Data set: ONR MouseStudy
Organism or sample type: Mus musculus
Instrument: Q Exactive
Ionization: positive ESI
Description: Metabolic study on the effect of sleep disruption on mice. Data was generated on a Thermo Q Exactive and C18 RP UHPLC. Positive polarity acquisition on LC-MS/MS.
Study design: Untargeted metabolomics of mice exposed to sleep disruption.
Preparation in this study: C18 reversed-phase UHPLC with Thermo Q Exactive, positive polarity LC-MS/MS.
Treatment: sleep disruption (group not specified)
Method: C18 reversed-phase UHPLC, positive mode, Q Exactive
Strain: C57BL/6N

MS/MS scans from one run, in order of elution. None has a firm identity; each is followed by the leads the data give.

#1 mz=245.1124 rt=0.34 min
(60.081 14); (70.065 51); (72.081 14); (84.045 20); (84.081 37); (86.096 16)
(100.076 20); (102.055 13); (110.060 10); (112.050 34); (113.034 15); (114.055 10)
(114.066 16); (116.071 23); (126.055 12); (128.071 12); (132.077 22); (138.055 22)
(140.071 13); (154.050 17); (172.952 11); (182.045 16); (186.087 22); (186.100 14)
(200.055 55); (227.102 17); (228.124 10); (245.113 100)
C10H17N2O5+; most likely C10H16N2O5 as [M+H]+. No structure assigned. Class: Carboxylic acids and derivatives. Confidence 0.83.
Structure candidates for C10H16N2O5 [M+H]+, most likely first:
  Prolylglutamic acid, O=C(O)CCC(NC(=O)C1CCCN1)C(=O)O 0.11
  Glu-Pro, NC(CCC(=O)O)C(=O)N1CCCC1C(=O)O 0.06
  not listed 0.83
Peak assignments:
  60.081 C3H10N+
  70.065 C4H8N+
  72.081 C4H10N+
  84.045 C4H6NO+
  84.081 C5H10N+
  86.096 C5H12N+
  100.076 C5H10NO+
  102.055 C4H8NO2+
  110.060 C6H8NO+
  113.034 C4H5N2O2+
  116.071 C5H10NO2+
  126.055 C6H8NO2+
  128.071 C6H10NO2+
  138.055 C7H8NO2+
  140.071 C7H10NO2+
  154.050 C7H8NO3+ (loss of C3H9NO2)
  182.045 C8H8NO4+ (loss of C2H9NO)
  200.055 C8H10NO5+ (loss of C2H7N)
  227.102 C10H15N2O4+ (loss of H2O)
  245.113 C10H17N2O5+ precursor

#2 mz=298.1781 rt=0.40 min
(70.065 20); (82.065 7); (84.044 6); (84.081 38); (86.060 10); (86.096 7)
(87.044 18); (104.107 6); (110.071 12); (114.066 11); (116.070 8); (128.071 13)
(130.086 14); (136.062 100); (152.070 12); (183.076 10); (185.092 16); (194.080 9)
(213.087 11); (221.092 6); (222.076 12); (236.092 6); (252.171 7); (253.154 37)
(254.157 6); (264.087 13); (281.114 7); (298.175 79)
Best ion formula, uncertain: C14H24N3O4+. Confidence 0.50.
Peak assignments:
  70.065 C4H8N+
  82.065 C5H8N+
  84.044 C4H6NO+
  84.081 C5H10N+
  86.060 C4H8NO+
  86.096 C5H12N+
  87.044 C4H7O2+
  104.107 C5H14NO+
  110.071 C5H8N3+
  114.066 C4H8N3O+
  116.070 C5H10NO2+
  128.071 C6H10NO2+
  130.086 C6H12NO2+
  152.070 C8H10NO2+
  183.076 C8H11N2O3+
  185.092 C8H13N2O3+
  194.080 C10H12NO3+
  213.087 C9H13N2O4+ (loss of C5H11N)
  221.092 C11H13N2O3+ (loss of C3H11NO)
  252.171 C13H22N3O2+ (loss of CH2O2)
  253.154 C13H21N2O3+ (loss of CH3NO)
  298.175 C14H24N3O4+ precursor

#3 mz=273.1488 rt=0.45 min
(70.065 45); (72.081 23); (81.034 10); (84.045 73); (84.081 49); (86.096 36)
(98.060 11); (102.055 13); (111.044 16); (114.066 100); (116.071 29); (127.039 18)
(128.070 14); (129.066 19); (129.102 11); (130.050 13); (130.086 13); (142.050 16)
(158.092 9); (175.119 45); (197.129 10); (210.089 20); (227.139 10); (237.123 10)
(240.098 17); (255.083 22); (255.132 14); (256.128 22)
Low-mass fragments fit 129.102 C6H13N2O+, 127.039 C6H7O3+, 98.060 C5H8NO+, 86.096 C5H12N+, 84.081 C5H10N+, 84.045 C4H6NO+, 81.034 C5H5O+, 72.081 C4H10N+, 70.065 C4H8N+.

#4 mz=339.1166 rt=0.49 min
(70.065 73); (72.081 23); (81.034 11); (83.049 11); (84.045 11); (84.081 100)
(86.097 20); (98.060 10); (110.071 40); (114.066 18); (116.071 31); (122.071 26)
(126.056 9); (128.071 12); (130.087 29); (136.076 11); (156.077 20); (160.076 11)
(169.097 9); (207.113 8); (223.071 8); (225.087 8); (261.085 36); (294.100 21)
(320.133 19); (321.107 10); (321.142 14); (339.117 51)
Best ion formula, uncertain: C13H20N2NaO7+. Another ion of the same compound would help confirm this. Confidence 0.86.
Peak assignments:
  70.065 C4H8N+
  72.081 C4H10N+
  81.034 C5H5O+
  83.049 C5H7O+
  84.045 C4H6NO+
  84.081 C5H10N+
  86.097 C5H12N+
  98.060 C5H8NO+
  116.071 C5H10NO2+
  128.071 C6H10NO2+
  130.087 C6H12NO2+
  136.076 C8H10NO+
  160.076 C10H10NO+
  169.097 C8H13N2O2+
  207.113 C11H15N2O2+
  223.071 C10H11N2O4+
  225.087 C10H13N2O4+
  261.085 C11H14N2NaO4+ (loss of C2H6O3)
  321.107 C13H18N2NaO6+ (loss of H2O)
  339.117 C13H20N2NaO7+ precursor

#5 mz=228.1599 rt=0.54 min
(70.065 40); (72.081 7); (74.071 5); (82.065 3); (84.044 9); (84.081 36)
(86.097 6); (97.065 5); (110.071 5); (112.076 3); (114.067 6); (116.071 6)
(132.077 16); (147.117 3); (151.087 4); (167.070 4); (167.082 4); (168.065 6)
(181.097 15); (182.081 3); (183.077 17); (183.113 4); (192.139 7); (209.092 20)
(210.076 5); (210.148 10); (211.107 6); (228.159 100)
Best ion formula, uncertain: C12H22NO3+. Confidence 0.87.
Peak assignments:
  70.065 C4H8N+
  72.081 C4H10N+
  82.065 C5H8N+
  84.044 C4H6NO+
  84.081 C5H10N+
  86.097 C5H12N+
  97.065 C6H9O+
  112.076 C6H10NO+
  116.071 C5H10NO2+
  147.117 C11H15+ (loss of CH7NO3)
  192.139 C12H18NO+ (loss of 2 H2O)
  210.148 C12H20NO2+ (loss of H2O)
  228.159 C12H22NO3+ precursor

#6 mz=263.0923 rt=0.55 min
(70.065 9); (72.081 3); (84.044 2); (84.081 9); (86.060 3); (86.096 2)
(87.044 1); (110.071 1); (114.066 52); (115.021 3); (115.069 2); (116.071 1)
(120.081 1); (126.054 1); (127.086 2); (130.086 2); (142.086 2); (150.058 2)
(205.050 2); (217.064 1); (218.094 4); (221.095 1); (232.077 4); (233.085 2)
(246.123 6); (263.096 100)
Low-mass fragments fit 114.066 C4H8N3O+, 86.060 C4H8NO+, 84.081 C5H10N+, 72.081 C4H10N+, 70.065 C4H8N+.

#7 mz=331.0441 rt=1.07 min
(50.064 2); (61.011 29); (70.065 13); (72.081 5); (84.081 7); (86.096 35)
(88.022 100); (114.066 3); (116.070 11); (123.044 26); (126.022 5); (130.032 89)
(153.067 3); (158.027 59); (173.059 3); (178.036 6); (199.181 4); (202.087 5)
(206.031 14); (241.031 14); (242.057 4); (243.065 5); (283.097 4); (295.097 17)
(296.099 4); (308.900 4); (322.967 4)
C9H19N2O5S3+; most likely C9H18N2O5S3 as [M+H]+. No structure assigned. Class: Carboxylic acids and derivatives. Confidence 0.85.
Structure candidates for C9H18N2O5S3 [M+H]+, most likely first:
  CSCSCC(NC(C)=O)C(=O)NCCS(=O)(=O)O 0.50
  not listed 0.50
Peak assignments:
  61.011 C2H5S+
  70.065 C4H8N+
  72.081 C4H10N+
  84.081 C5H10N+
  86.096 C5H12N+
  88.022 C3H6NS+
  116.070 C5H10NO2+
  123.044 C7H7O2+
  126.022 C2H8NO3S+
  130.032 C5H8NOS+
  158.027 C6H8NO2S+
  178.036 C6H12NOS2+
  206.031 C7H12NO2S2+
  241.031 C6H13N2O4S2+ (loss of C3H6OS)
  243.065 C7H19N2OS3+ (loss of C2O4)

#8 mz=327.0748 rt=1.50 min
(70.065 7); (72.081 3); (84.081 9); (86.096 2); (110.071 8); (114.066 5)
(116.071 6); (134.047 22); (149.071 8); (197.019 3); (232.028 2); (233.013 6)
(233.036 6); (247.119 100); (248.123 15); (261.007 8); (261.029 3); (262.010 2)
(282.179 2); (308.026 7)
Neutral losses: SO3 to 247.119. Low-mass fragments fit 116.071 C5H10NO2+, 114.066 C4H8N3O+, 110.071 C5H8N3+, 84.081 C5H10N+, 70.065 C4H8N+. Ranked ion formulas (unconfirmed): C12H15N4O5S+ (83% of fragment height).

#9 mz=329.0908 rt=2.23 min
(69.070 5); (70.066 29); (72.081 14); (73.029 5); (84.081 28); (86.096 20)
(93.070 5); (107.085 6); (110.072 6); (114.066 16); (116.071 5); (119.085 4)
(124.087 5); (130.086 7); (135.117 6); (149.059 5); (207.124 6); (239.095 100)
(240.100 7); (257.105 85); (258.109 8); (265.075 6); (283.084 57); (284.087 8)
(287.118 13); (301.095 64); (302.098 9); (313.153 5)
Neutral losses: CH2O2 to 283.084. Low-mass fragments fit 135.117 C10H15+, 116.071 C5H10NO2+, 114.066 C4H8N3O+, 107.085 C8H11+, 93.070 C7H9+, 86.096 C5H12N+, 84.081 C5H10N+, 73.029 C3H5O2+, 72.081 C4H10N+, 70.066 C4H8N+.

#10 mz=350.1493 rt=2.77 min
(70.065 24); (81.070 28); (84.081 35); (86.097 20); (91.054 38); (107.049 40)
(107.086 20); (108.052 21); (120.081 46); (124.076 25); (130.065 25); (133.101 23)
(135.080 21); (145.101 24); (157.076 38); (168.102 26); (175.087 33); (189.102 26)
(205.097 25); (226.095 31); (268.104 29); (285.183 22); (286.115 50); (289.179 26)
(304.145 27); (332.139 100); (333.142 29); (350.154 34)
C20H20N3O3+; most likely C20H19N3O3 as [M+H]+. No structure assigned. Confidence 0.83.
Structure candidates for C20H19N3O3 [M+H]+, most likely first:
  O=C1NC(Cc2ccccc2)C(=O)N2C1CC1(O)c3ccccc3NC21 0.49
  O=C1NC(Cc2cn(O)c3ccccc23)C(=O)NC1Cc1ccccc1 0.03
  not listed 0.48
Peak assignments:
  70.065 C4H8N+
  81.070 C6H9+
  84.081 C5H10N+
  86.097 C5H12N+
  91.054 C7H7+
  107.049 C7H7O+
  107.086 C8H11+
  120.081 C8H10N+
  124.076 C7H10NO+
  130.065 C9H8N+
  133.101 C10H13+
  135.080 C9H11O+
  145.101 C11H13+
  157.076 C10H9N2+
  168.102 C9H14NO2+
  175.087 C10H11N2O+
  189.102 C11H13N2O+
  205.097 C11H13N2O2+
  304.145 C19H18N3O+ (loss of CH2O2)
  332.139 C20H18N3O2+ (loss of H2O)

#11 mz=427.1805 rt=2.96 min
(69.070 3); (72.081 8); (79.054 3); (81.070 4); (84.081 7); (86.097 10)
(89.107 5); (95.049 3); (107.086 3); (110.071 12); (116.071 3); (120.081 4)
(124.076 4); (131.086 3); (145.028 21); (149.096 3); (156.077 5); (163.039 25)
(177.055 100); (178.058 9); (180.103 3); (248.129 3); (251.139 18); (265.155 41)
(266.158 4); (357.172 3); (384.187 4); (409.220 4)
Low-mass fragments fit 86.097 C5H12N+, 84.081 C5H10N+, 72.081 C4H10N+.

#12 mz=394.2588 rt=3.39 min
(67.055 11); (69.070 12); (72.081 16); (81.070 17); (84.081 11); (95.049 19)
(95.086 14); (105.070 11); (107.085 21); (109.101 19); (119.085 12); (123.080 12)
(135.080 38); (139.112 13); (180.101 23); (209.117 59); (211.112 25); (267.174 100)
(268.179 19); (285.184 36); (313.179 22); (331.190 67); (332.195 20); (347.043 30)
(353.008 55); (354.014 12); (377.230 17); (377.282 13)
Best ion formula, uncertain: C22H36NO5+. Confidence 0.53.
Peak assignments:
  67.055 C5H7+
  69.070 C5H9+
  81.070 C6H9+
  95.049 C6H7O+
  95.086 C7H11+
  105.070 C8H9+
  107.085 C8H11+
  109.101 C8H13+
  119.085 C9H11+
  123.080 C8H11O+
  135.080 C9H11O+
  139.112 C9H15O+
  180.101 C10H14NO2+
  209.117 C12H17O3+
  211.112 C15H15O+
  267.174 C19H23O+
  285.184 C19H25O2+
  313.179 C20H25O3+ (loss of C2H11NO2)
  331.190 C20H27O4+ (loss of C2H9NO)
  377.230 C22H33O5+ (loss of NH3)

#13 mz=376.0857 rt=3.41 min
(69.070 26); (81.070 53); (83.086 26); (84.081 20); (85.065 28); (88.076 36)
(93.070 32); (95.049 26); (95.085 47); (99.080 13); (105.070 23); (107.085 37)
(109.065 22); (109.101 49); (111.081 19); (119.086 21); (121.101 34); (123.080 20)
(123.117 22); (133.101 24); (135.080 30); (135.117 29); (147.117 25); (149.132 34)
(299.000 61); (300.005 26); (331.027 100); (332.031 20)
Neutral losses: C2H7N to 331.027. Low-mass fragments fit 149.132 C11H17+, 147.117 C11H15+, 135.117 C10H15+, 133.101 C10H13+, 123.117 C9H15+, 121.101 C9H13+, 119.086 C9H11+, 111.081 C7H11O+, 109.101 C8H13+, 109.065 C7H9O+, 107.085 C8H11+, 105.070 C8H9+, 99.080 C6H11O+, 95.085 C7H11+, 95.049 C6H7O+, 93.070 C7H9+, 88.076 C4H10NO+, 85.065 C5H9O+, 84.081 C5H10N+, 83.086 C6H11+, 81.070 C6H9+, 69.070 C5H9+. Ranked ion formulas (unconfirmed): C18H18NO6S+ (96% of fragment height).

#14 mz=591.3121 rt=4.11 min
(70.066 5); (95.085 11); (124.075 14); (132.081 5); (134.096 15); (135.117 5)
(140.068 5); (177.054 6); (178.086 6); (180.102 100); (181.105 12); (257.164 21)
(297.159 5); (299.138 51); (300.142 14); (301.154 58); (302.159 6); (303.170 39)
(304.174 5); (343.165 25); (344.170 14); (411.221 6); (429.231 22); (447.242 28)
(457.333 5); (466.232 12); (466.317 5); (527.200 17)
Low-mass fragments fit 134.096 C9H12N+, 132.081 C9H10N+, 95.085 C7H11+, 70.066 C4H8N+.
